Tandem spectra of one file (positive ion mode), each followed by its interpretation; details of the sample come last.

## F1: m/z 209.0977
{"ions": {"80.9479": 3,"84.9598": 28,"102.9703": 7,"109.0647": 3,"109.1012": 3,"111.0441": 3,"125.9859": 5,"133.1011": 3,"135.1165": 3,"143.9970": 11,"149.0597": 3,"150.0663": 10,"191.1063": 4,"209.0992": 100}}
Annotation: By mass alone: 135.1165 C10H15+, 133.1011 C10H13+, 109.1012 C8H13+. Formula: undetermined. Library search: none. RT 2.6 min.

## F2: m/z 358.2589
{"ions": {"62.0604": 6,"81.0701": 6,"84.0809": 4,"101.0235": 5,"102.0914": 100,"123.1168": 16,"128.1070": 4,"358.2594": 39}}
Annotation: Tentative composition C19H36NO5+. Confidence 0.61. RT 2.6 min.
Fragment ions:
m/z 62.0604 C2H8NO+
m/z 81.0701 C6H9+
m/z 101.0235 C4H5O3+
m/z 102.0914 C5H12NO+
m/z 123.1168 C9H15+
m/z 358.2594 C19H36NO5+ precursor
Candidates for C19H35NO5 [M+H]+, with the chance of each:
CCCCOC(=O)CCC(=O)OC1CC(C)(C)N(CCO)C(C)(C)C1 (in silico), p=12%
something else, p=88%

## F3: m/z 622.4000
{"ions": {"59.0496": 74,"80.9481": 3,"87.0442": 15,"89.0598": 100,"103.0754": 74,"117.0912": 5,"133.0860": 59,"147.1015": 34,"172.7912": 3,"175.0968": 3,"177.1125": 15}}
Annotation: Tentatively COCCOCCOCCOCCOCCOCCOCCOCCOCCOCCOCCOCCOCCO (C27H56O14, [M+NH4]+). Likely class: Organooxygen compounds. Confidence 0.65. RT 2.3 min.
Fragment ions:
m/z 59.0496 C3H7O+
m/z 87.0442 C4H7O2+
m/z 89.0598 C4H9O2+
m/z 103.0754 C5H11O2+
m/z 117.0912 C6H13O2+
m/z 133.0860 C6H13O3+
m/z 147.1015 C7H15O3+
m/z 177.1125 C8H17O4+
Candidates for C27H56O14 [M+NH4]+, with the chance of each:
COCCOCCOCCOCCOCCOCCOCCOCCOCCOCCOCCOCCOCCO, p=65%
something else, p=35%

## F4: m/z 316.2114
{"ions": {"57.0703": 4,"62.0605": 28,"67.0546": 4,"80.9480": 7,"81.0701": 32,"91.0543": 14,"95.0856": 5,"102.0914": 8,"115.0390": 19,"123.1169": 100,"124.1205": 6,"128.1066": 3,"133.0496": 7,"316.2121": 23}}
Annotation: Likely formula C16H29NO5 ([M+H]+, ion C16H30NO5+). Confidence 0.89. RT 2.3 min.
Fragment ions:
m/z 62.0605 C2H8NO+
m/z 81.0701 C6H9+
m/z 91.0543 C7H7+
m/z 95.0856 C7H11+
m/z 102.0914 C5H12NO+
m/z 115.0390 C5H7O3+
m/z 123.1169 C9H15+
m/z 133.0496 C5H9O4+
m/z 316.2121 C16H30NO5+ precursor
Candidates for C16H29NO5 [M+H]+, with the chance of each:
COC(=O)CCC(=O)OC1CC(C)(C)N(CCO)C(C)(C)C1 (in silico), p=16%
COC(=O)CCC(=O)OCCN1C(C)(C)CC(O)CC1(C)C, p=6%
something else, p=78%

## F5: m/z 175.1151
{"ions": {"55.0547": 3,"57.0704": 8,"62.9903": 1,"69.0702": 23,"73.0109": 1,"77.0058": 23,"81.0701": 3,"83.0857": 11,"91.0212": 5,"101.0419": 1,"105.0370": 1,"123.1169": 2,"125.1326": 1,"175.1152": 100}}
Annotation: Likely formula C9H18OS ([M+H]+, ion C9H19OS+). Confidence 0.78. RT 2.4 min.
Fragment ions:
m/z 55.0547 C4H7+
m/z 57.0704 C4H9+
m/z 62.9903 CH3OS+
m/z 69.0702 C5H9+
m/z 73.0109 C3H5S+
m/z 77.0058 C2H5OS+
m/z 81.0701 C6H9+
m/z 83.0857 C6H11+
m/z 91.0212 C3H7OS+
m/z 101.0419 C5H9S+
m/z 105.0370 C4H9OS+
m/z 123.1169 C9H15+
m/z 125.1326 C9H17+
m/z 175.1152 C9H19OS+ precursor

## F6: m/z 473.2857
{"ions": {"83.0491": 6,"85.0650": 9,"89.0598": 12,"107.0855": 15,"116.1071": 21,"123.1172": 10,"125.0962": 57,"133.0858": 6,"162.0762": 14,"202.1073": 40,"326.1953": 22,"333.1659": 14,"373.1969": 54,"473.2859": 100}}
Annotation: By mass alone: 123.1172 C9H15+, 107.0855 C8H11+, 89.0598 C4H9O2+. Tentative formulas, best first: C23H41N2O8+ (91% of fragment height). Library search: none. RT 2.4 min.

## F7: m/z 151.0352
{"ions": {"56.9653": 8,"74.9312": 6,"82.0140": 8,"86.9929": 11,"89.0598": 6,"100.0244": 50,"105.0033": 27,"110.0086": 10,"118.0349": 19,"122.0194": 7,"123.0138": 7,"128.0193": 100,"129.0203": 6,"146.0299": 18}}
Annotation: Reads as magnesium adduct ion (MgC5H7N2O2+). This scan alone may not settle the call. Confidence 0.77. RT 2.3 min.

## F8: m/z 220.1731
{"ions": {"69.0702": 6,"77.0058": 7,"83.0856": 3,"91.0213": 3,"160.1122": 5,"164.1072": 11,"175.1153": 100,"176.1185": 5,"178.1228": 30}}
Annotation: Tentative composition C11H26NOS+. This ion alone may not settle the call. Confidence 0.68. RT 2.5 min.
Fragment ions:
m/z 69.0702 C5H9+
m/z 77.0058 C2H5OS+
m/z 175.1153 C9H19OS+

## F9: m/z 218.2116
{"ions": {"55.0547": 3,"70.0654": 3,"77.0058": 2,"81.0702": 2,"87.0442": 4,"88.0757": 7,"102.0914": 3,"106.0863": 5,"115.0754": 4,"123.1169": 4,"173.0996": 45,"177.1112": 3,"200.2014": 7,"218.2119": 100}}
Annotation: Tentative composition C12H28NO2+. RT 2.4 min.

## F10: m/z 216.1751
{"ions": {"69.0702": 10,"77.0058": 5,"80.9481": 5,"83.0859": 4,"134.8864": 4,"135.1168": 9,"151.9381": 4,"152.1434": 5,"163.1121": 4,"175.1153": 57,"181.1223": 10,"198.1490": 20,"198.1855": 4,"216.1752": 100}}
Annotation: Tentative composition C15H22N+. RT 2.5 min.

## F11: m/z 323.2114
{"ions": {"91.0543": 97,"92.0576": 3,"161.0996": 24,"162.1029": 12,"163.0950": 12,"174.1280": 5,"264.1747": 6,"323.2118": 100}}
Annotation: Tentatively N-[(1-benzyl-4-phenylpiperidin-4-yl)methyl]acetamide, CC(=O)NCC1(c2ccccc2)CCN(Cc2ccccc2)CC1 or a related isomer (C21H26N2O, [M+H]+). Confidence 0.50. RT 2.3 min.
Fragment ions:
m/z 91.0543 C7H7+
m/z 174.1280 C12H16N+
m/z 264.1747 C19H22N+
m/z 323.2118 C21H27N2O+ precursor
Candidates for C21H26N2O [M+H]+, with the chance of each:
N-[(1-benzyl-4-phenylpiperidin-4-yl)methyl]acetamide, CC(=O)NCC1(c2ccccc2)CCN(Cc2ccccc2)CC1, p=39%
CCC(=O)N(c1ccccc1)C1CCN(Cc2ccccc2)CC1, p=4%
something else, p=57%

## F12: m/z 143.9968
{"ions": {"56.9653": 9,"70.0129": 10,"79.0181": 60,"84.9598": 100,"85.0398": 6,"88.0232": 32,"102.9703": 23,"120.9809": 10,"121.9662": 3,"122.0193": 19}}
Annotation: By mass alone: 79.0181 C5H3O+. Formula: undetermined. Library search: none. RT 2.4 min.

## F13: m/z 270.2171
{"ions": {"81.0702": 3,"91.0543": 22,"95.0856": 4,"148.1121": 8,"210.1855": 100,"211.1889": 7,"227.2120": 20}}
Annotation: Likely formula C14H27N3O2 ([M+H]+, ion C14H28N3O2+). Confidence 0.88. RT 2.6 min.
Fragment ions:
m/z 91.0543 C7H7+
m/z 148.1121 C10H14N+
m/z 210.1855 C13H24NO+
m/z 227.2120 C13H27N2O+

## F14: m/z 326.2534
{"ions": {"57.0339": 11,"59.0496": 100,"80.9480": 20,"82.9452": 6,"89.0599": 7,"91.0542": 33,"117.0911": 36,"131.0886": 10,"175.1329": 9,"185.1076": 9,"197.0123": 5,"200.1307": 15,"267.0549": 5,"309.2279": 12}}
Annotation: Tentatively PPG (5), CC(O)COC(C)COC(C)COC(C)COC(C)CO (C15H32O6, [M+NH4]+). Confidence 0.66. RT 2.5 min.
Fragment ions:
m/z 57.0339 C3H5O+
m/z 59.0496 C3H7O+
m/z 89.0599 C4H9O2+
m/z 91.0542 C7H7+
m/z 117.0911 C6H13O2+
m/z 175.1329 C9H19O3+
m/z 309.2279 C15H33O6+
Candidates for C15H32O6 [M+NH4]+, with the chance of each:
PPG (5), CC(O)COC(C)COC(C)COC(C)COC(C)CO, p=66%
OCCCOCCCOCCCOCCCOCCCO, p=9%
CC(O)COCC(C)OC(C)COCC(C)OC(C)CO, p=3%
something else, p=22%

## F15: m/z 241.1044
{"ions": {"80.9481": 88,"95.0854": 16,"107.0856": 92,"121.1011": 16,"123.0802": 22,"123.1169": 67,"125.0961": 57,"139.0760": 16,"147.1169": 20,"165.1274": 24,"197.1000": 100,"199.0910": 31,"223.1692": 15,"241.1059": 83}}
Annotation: Tentative composition C10H18NaO5+. This ion alone may not settle the call. Confidence 0.62. RT 2.5 min.
Fragment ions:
m/z 95.0854 C7H11+
m/z 107.0856 C8H11+
m/z 121.1011 C9H13+
m/z 123.0802 C8H11O+
m/z 123.1169 C9H15+
m/z 125.0961 C8H13O+
m/z 139.0760 C8H11O2+
m/z 241.1059 C10H18NaO5+ precursor

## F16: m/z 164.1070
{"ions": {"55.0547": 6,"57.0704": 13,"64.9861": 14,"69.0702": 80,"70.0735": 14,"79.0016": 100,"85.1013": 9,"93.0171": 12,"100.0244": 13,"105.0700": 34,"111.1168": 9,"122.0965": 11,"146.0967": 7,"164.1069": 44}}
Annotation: Likely formula C10H13NO ([M+H]+, ion C10H14NO+). RT 2.3 min.

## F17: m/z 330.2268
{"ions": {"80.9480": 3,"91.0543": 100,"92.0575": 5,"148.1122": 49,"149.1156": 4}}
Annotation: Tentative composition C17H32NO5+. Confidence 0.73. RT 2.4 min.
Fragment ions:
m/z 91.0543 C7H7+
m/z 148.1122 C10H14N+

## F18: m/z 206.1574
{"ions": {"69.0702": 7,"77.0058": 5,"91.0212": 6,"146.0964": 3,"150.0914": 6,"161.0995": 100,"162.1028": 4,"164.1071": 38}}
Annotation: Tentative composition C10H24NOS+. This ion alone may not settle the call. Confidence 0.75. RT 2.3 min.
Fragment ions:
m/z 69.0702 C5H9+
m/z 77.0058 C2H5OS+
m/z 91.0212 C3H7OS+
m/z 161.0995 C8H17OS+

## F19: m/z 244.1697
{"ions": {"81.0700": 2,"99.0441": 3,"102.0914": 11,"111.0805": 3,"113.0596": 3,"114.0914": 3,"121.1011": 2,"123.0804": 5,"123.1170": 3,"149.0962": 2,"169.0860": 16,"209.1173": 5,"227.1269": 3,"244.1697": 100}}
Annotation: Tentative composition C16H22NO+. Confidence 0.60. RT 2.3 min.
Fragment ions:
m/z 81.0700 C6H9+
m/z 102.0914 C5H12NO+
m/z 111.0805 C7H11O+
m/z 114.0914 C6H12NO+
m/z 121.1011 C9H13+
m/z 123.0804 C8H11O+
m/z 123.1170 C9H15+
m/z 149.0962 C10H13O+
m/z 244.1697 C16H22NO+ precursor

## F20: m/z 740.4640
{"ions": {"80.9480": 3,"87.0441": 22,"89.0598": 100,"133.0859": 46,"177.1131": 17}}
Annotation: Likely HO-PEG16-OH, OCCOCCOCCOCCOCCOCCOCCOCCOCCOCCOCCOCCOCCOCCOCCOCCO (C32H66O17, [M+NH4]+). Confidence 0.84. RT 2.3 min.
Fragment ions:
m/z 87.0441 C4H7O2+
m/z 89.0598 C4H9O2+ from *CCOCCO
m/z 133.0859 C6H13O3+ from *CCOCCOCCO
m/z 177.1131 C8H17O4+ from *CCOCCOCCOCCO
Candidates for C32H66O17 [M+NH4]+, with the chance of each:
HO-PEG16-OH, OCCOCCOCCOCCOCCOCCOCCOCCOCCOCCOCCOCCOCCOCCOCCOCCO, p=84%
something else, p=16%

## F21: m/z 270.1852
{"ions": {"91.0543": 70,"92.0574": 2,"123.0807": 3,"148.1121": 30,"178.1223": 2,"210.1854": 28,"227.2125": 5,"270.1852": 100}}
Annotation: Likely formula C18H23NO ([M+H]+, ion C18H24NO+). Confidence 0.74. RT 2.6 min.
Fragment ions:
m/z 91.0543 C7H7+
m/z 148.1121 C10H14N+
m/z 270.1852 C18H24NO+ precursor

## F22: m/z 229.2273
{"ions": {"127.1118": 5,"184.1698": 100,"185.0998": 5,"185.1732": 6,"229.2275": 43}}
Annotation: Likely N-[3-(dimethylamino)propyl]octanamide, CCCCCCCC(=O)NCCCN(C)C (C13H28N2O, [M+H]+). Confidence 0.78. RT 2.4 min.
Fragment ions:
m/z 127.1118 C8H15O+ from *C(=O)CCCCCCC
m/z 184.1698 C11H22NO+
m/z 229.2275 C13H29N2O+ precursor
Candidates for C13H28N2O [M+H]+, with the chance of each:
N-[3-(dimethylamino)propyl]octanamide, CCCCCCCC(=O)NCCCN(C)C, p=78%
something else, p=22%

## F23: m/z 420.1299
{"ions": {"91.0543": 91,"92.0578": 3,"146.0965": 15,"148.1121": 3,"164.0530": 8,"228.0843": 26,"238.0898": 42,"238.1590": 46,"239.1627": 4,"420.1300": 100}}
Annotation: By mass alone: 146.0965 C10H12N+, 91.0543 C7H7+. Tentative formulas, best first: C21H26NO4S2+ (90% of fragment height). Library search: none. RT 2.4 min.

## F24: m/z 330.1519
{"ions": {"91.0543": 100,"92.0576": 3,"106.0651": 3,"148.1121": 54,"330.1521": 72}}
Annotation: By mass alone: 148.1121 C10H14N+, 91.0543 C7H7+. Formula: undetermined. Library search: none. RT 2.4 min.

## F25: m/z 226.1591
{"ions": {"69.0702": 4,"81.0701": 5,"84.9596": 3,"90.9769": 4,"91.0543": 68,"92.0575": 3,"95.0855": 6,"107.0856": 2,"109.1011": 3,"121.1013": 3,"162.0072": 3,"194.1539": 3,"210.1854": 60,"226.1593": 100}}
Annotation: Tentative composition C16H20N+. Confidence 0.63. RT 2.6 min.
Fragment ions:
m/z 69.0702 C5H9+
m/z 81.0701 C6H9+
m/z 91.0543 C7H7+
m/z 95.0855 C7H11+
m/z 121.1013 C9H13+
m/z 226.1593 C16H20N+ precursor

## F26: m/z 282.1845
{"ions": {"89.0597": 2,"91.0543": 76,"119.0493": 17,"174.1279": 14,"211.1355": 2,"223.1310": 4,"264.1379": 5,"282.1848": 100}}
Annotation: Tentative composition C19H24NO+. Confidence 0.64. RT 2.4 min.
Fragment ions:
m/z 91.0543 C7H7+
m/z 119.0493 C8H7O+
m/z 174.1279 C12H16N+
m/z 282.1848 C19H24NO+ precursor

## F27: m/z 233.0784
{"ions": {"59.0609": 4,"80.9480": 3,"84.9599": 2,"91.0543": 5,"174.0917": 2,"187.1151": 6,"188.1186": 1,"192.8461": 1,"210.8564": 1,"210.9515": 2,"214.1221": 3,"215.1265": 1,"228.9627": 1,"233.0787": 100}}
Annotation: Tentative composition C11H14NaO4+. This scan alone may not settle the call. RT 2.5 min.

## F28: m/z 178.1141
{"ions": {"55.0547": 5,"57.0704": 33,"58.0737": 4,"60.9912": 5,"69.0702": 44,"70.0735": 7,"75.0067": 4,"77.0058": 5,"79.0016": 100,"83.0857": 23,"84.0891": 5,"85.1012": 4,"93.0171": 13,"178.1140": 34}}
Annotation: Formula: undetermined. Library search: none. RT 2.6 min.

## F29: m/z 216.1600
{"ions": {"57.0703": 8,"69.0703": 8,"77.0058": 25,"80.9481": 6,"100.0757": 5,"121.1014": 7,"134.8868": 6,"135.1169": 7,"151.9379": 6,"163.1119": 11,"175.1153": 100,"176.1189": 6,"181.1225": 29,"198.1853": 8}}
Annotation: Tentative composition C11H22NO3+. RT 2.5 min.

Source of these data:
Source given for the study: environmental samples
Instrument: Q Exactive
Preparation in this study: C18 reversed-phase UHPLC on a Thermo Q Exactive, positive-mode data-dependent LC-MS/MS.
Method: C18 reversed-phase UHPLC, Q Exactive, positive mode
Data set: EMP 500 Metabolomics
